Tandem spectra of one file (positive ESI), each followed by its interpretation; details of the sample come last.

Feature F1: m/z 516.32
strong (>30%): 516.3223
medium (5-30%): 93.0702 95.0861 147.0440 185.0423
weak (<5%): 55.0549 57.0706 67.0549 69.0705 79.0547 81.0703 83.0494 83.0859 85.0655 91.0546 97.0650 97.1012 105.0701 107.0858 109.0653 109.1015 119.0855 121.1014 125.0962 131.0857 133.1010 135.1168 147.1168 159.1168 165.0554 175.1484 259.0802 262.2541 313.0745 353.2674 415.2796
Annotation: Low-mass fragments fit 131.0857 C10H11+, 125.0962 C8H13O+, 119.0855 C9H11+, 109.1015 C8H13+, 109.0653 C7H9O+, 107.0858 C8H11+, 105.0701 C8H9+, 97.1012 C7H13+, 97.0650 C6H9O+, 95.0861 C7H11+, 93.0702 C7H9+, 91.0546 C7H7+, 83.0859 C6H11+, 83.0494 C5H7O+, 81.0703 C6H9+, 79.0547 C6H7+, 69.0705 C5H9+. Elutes at 6.5 min.

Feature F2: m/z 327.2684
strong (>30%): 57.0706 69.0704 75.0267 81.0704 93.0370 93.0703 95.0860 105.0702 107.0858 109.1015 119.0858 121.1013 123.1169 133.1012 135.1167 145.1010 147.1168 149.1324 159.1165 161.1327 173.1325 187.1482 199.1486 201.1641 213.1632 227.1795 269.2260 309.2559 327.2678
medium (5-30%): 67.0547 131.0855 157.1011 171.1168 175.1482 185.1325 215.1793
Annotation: Low-mass fragments fit 173.1325 C13H17+, 171.1168 C13H15+, 161.1327 C12H17+, 157.1011 C12H13+, 149.1324 C11H17+, 131.0855 C10H11+, 123.1169 C9H15+, 119.0858 C9H11+, 109.1015 C8H13+, 107.0858 C8H11+, 105.0702 C8H9+, 95.0860 C7H11+, 93.0703 C7H9+, 81.0704 C6H9+, 69.0704 C5H9+, 67.0547 C5H7+. Elutes at 6.5 min.

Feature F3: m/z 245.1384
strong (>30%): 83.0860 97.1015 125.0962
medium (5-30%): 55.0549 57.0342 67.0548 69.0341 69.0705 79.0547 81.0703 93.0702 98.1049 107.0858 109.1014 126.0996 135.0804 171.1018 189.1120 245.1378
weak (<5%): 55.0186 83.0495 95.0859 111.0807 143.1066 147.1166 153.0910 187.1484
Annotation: Low-mass fragments fit 171.1018 C9H15O3+, 125.0962 C8H13O+, 109.1014 C8H13+, 107.0858 C8H11+, 97.1015 C7H13+, 93.0702 C7H9+, 83.0860 C6H11+, 81.0703 C6H9+, 79.0547 C6H7+, 69.0705 C5H9+, 69.0341 C4H5O+, 67.0548 C5H7+. Elutes at 6.6 min.

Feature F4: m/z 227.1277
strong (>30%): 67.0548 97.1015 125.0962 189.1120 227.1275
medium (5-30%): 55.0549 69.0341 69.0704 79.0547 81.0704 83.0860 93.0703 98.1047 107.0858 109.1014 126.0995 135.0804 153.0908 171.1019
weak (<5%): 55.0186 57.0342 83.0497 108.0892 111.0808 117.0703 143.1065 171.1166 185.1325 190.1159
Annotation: Low-mass fragments fit 171.1019 C9H15O3+, 135.0804 C9H11O+, 125.0962 C8H13O+, 109.1014 C8H13+, 107.0858 C8H11+, 97.1015 C7H13+, 93.0703 C7H9+, 83.0860 C6H11+, 81.0704 C6H9+, 79.0547 C6H7+, 69.0704 C5H9+, 69.0341 C4H5O+, 67.0548 C5H7+. Elutes at 6.6 min.

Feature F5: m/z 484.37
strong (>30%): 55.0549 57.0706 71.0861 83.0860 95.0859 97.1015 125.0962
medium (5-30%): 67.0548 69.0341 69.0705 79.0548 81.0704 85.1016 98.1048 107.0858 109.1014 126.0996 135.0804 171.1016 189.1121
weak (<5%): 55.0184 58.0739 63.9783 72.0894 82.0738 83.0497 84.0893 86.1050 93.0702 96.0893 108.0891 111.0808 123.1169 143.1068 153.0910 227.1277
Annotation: Low-mass fragments fit 171.1016 C9H15O3+, 135.0804 C9H11O+, 125.0962 C8H13O+, 109.1014 C8H13+, 107.0858 C8H11+, 97.1015 C7H13+, 95.0859 C7H11+, 85.1016 C6H13+, 83.0860 C6H11+, 81.0704 C6H9+, 79.0548 C6H7+, 71.0861 C5H11+, 69.0705 C5H9+, 69.0341 C4H5O+, 67.0548 C5H7+. Elutes at 6.6 min.

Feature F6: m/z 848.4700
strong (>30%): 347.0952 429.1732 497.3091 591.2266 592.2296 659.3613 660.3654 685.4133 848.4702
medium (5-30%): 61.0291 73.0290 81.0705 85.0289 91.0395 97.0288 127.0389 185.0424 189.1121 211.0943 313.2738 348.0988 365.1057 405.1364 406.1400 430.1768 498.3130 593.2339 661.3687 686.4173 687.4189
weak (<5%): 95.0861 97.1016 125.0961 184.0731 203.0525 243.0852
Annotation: Low-mass fragments fit 127.0389 C6H7O3+, 97.0288 C5H5O2+, 91.0395 C3H7O3+, 85.0289 C4H5O2+, 81.0705 C6H9+, 73.0290 C3H5O2+. Elutes at 6.6 min.

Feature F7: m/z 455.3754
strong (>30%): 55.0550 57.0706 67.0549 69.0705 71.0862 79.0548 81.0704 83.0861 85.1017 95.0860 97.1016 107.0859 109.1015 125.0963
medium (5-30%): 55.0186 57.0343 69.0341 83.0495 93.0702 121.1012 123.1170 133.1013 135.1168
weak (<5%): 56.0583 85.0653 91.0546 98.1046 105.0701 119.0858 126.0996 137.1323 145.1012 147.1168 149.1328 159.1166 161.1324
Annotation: Low-mass fragments fit 125.0963 C8H13O+, 123.1170 C9H15+, 109.1015 C8H13+, 107.0859 C8H11+, 97.1016 C7H13+, 95.0860 C7H11+, 93.0702 C7H9+, 85.1017 C6H13+, 83.0861 C6H11+, 83.0495 C5H7O+, 81.0704 C6H9+, 79.0548 C6H7+, 69.0341 C4H5O+. Elutes at 6.6 min.

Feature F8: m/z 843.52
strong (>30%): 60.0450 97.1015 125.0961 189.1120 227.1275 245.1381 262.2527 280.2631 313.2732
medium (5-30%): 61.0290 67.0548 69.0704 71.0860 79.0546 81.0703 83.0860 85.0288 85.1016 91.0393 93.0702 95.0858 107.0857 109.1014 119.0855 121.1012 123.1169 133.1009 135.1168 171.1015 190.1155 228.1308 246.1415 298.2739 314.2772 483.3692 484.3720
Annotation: Low-mass fragments fit 171.1015 C9H15O3+, 125.0961 C8H13O+, 123.1169 C9H15+, 119.0855 C9H11+, 109.1014 C8H13+, 107.0857 C8H11+, 97.1015 C7H13+, 95.0858 C7H11+, 93.0702 C7H9+, 91.0393 C3H7O3+, 85.1016 C6H13+, 85.0288 C4H5O2+, 83.0860 C6H11+, 81.0703 C6H9+, 79.0546 C6H7+, 71.0860 C5H11+, 69.0704 C5H9+, 67.0548 C5H7+, 61.0290 C2H5O2+. Elutes at 6.6 min.

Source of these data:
Source: Euphorbiaceae
Acquired on: Q-Exactive Plus
Preparation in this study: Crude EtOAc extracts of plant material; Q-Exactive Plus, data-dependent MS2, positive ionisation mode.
Setting: New Caledonia
Method: Q-Exactive Plus, ddMS2, positive mode
Material: plant crude extract
Extract: ethyl acetate
Study: New Caledonian Euphorbiaceae part1
